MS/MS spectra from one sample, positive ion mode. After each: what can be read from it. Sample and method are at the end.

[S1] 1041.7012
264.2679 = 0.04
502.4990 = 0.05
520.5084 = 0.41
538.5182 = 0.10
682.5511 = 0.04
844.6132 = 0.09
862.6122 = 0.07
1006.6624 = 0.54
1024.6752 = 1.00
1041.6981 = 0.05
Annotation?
Ion C52H101N2O18+, likely [M+NH4]+ of C52H97NO18; structure open. Confidence 0.98. It comes off at 342 s.
Assigned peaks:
  264.2679 C18H34N+
  502.4990 C34H64NO+
  844.6132 C46H86NO12+
  862.6122 C42H88NO16+
  1006.6624 C52H96NO17+ (loss of H2O + NH3)
  1024.6752 C52H98NO18+ (loss of NH3)
  1041.6981 precursor
Candidates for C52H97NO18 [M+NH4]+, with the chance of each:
  CCCCCCCCCCCCCC=CC(O)C(COC1OC(CO)C(OC2OC(CO)C(OC3OC(CO)C(O)C(O)C3O)C(O)C2O)C(O)C1O)NC(=O)CCCCCCCCCCCCCCC: 30%
  iGb3Cer d18:0/16:1, CCCCCCCCCC=CCCCCC(=O)NC(COC1OC(CO)C(OC2OC(CO)C(O)C(OC3OC(CO)C(O)C(O)C3O)C2O)C(O)C1O)C(O)CCCCCCCCCCCCCCC: 9%
  CCCCCCCCCCCCCC=CC(O)C(COC1OC(COC2OC(COC3OC(CO)C(O)C(O)C3O)C(O)C(O)C2O)C(O)C(O)C1O)NC(=O)CCCCCCCCCCCCCCC: 6%
  CCCCCCCCCCC=CCCCCCCCCCCCC(=O)NC(COC1OC(CO)C(OC2OC(CO)C(OC3OC(CO)C(O)C(O)C3O)C(O)C2O)C(O)C1O)C(O)CCCCCCC: 3%
  not listed: 52%

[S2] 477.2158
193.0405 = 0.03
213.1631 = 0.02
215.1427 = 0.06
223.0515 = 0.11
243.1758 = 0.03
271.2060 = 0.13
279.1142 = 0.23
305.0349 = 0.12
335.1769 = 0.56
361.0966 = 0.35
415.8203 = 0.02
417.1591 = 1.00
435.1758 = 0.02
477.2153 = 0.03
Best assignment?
Tentative formulas, best first: C31H29N2O3+ (score 0.08, explains 93%). It comes off at 281 s.

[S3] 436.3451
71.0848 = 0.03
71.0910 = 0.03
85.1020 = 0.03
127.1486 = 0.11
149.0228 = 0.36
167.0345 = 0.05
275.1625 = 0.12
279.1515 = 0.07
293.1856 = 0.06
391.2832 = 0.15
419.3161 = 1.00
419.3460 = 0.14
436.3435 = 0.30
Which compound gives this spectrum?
[M+NH4]+ of C26H42O4; probably Diisononyl phthalate, CC(C)CCCCCCOC(=O)c1ccccc1C(=O)OCCCCCCC(C)C or a near isomer. Confidence 0.80. It comes off at 300 s.
Assigned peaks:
  127.1486 C9H19+
  149.0228 C8H5O3+
  167.0345 C8H7O4+
  391.2832 C24H39O4+ (loss of C2H7N)
  419.3161 C26H43O4+ (loss of NH3)
  436.3435 precursor
Candidates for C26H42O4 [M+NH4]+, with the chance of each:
  Diisononyl phthalate, CC(C)CCCCCCOC(=O)c1ccccc1C(=O)OCCCCCCC(C)C: 40%
  Bis(3,5,5-trimethylhexyl) phthalate, CC(CCOC(=O)c1ccccc1C(=O)OCCC(C)CC(C)(C)C)CC(C)(C)C: 6%
  Dinonyl phthalate, CCCCCCCCCOC(=O)c1ccccc1C(=O)OCCCCCCCCC: 3%
  not listed: 51%

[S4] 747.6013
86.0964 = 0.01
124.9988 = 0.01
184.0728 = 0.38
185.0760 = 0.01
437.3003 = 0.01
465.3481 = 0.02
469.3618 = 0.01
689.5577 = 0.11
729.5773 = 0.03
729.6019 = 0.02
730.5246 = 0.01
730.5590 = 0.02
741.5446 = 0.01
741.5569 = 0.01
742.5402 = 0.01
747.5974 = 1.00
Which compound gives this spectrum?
Tentative formulas, best first: C41H84N2O7P+ (score 0.33, explains 71%). It comes off at 336 s.

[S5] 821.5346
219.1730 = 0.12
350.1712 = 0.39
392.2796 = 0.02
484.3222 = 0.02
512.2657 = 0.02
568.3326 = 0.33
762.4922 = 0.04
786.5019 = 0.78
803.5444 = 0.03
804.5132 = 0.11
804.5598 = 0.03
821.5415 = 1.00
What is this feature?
Losses from the precursor: NH3 to 804.5132, H2O + NH3 to 786.5019. It comes off at 275 s.

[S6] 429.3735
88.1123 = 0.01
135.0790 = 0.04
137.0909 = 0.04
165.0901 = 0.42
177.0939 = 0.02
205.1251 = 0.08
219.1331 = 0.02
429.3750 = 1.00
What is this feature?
Tentative composition C29H49O2+. This scan alone may not settle the call. Confidence 0.69. It comes off at 309 s.
Assigned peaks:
  165.0901 C10H13O2+
  429.3750 precursor

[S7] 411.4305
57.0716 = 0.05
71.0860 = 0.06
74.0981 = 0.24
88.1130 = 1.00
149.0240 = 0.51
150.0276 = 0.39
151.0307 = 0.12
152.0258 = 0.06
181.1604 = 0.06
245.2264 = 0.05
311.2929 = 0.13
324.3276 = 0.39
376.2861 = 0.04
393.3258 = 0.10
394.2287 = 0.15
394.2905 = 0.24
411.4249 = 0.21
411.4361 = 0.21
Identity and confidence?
Low-mass fragments fit 88.1130 C5H14N+, 71.0860 C5H11+. It comes off at 269 s.

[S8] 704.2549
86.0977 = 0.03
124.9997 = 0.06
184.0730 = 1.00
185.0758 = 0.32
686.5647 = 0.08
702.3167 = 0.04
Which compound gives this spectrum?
Tentative formulas, best first: C38H39N3NaO9+ (score 0.27, explains 69%). It comes off at 350 s.

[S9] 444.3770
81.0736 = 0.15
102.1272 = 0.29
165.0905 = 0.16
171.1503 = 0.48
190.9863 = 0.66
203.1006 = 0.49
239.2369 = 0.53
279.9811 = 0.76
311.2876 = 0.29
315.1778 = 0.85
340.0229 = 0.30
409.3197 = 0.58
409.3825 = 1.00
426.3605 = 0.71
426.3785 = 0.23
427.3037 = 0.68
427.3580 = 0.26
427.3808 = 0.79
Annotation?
Low-mass fragments fit 171.1503 C9H19N2O+, 102.1272 C6H16N+. It comes off at 267 s.

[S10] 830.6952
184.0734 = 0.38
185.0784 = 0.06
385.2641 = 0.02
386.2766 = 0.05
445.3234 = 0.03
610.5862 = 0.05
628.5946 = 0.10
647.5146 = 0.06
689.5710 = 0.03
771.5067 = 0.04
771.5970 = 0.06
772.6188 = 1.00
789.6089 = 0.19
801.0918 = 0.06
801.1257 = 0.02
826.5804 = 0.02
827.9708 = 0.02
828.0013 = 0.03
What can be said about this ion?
Tentatively the lipid PC O-40:1 (C48H96NO7P, [M+H]+). Confidence 0.54. It comes off at 440 s.
Assigned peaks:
  184.0734 C5H15NO4P+
  772.6188 C44H87NO7P+ (loss of C4H10)

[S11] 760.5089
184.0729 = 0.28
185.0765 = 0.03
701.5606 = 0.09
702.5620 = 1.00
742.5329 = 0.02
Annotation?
Tentative composition C40H75NO10P+. Much of the strong signal is not assigned to this ion. It comes off at 316 s.

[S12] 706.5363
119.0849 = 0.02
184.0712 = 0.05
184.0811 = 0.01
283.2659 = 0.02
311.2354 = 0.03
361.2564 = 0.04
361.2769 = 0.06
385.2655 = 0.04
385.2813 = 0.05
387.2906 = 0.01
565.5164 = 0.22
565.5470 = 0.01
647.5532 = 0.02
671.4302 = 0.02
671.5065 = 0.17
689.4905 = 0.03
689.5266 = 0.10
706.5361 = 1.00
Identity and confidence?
Tentative composition C38H77NO8P+. Class: Glycerophospholipids. Confidence 0.75. It comes off at 427 s.
Assigned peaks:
  119.0849 C9H11+
  387.2906 C25H39O3+
  565.5164 C36H69O4+
  671.5065 C38H72O7P+ (loss of H2O + NH3)
  706.5361 precursor

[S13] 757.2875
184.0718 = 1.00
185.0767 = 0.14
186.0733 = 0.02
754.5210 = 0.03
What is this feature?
Tentative formulas, best first: C29H50N4O17P+ (score 0.16, explains 87%). It comes off at 378 s.

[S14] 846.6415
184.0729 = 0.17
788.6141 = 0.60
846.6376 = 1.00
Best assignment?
Probably PC O-42:7, C50H88NO7P, as [M+H]+. This scan alone may not settle the call. Confidence 0.74. It comes off at 443 s.
Assigned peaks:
  184.0729 C5H15NO4P+
  788.6141 C48H85O6P+•
  846.6376 precursor

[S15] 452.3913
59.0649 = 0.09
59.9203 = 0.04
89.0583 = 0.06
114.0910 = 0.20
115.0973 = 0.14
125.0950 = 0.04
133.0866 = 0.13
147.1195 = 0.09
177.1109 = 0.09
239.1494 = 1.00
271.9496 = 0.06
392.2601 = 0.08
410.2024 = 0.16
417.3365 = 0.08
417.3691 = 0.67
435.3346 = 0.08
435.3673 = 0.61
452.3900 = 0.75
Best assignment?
Losses from the precursor: NH3 to 435.3673. Low-mass fragments fit 133.0866 C6H13O3+, 115.0973 C4H11N4+. It comes off at 270 s.

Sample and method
Run details: method: reversed phase LC-QTOF; run type: pooled QC
Dataset: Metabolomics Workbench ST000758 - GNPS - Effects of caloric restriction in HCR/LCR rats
